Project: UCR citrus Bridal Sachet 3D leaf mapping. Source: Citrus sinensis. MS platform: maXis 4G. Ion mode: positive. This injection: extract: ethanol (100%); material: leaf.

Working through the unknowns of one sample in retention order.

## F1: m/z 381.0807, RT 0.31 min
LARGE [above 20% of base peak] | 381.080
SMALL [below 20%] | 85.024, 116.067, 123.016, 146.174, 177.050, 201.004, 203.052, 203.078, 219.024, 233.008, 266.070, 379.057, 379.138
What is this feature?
Best ion formula, uncertain: C12H22KO11+. Another ion of the same compound would help confirm this.

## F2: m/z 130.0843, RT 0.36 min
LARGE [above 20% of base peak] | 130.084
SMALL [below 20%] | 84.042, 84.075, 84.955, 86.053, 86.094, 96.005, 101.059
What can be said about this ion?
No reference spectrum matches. Formula: undetermined. Mass differences fit CO2 to 86.094, C2H6O to 84.042.

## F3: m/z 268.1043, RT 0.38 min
LARGE [above 20% of base peak] | 117.052, 136.060, 268.107
SMALL [below 20%] | 94.063, 98.976, 105.027, 130.978, 137.040, 137.074, 147.008, 150.051 [C3H8N3O4+ loss of C7H6N2], 154.938, 156.067, 184.958
What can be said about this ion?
Likely formula C10H13N5O4 ([M+H]+, ion C10H14N5O4+). A better scan would help confirm this.
Ranked candidates for C10H13N5O4 [M+H]+: Adenosine, Nc1ncnc2c1ncn2C1OC(CO)C(O)C1O: 19%; not listed: 81%
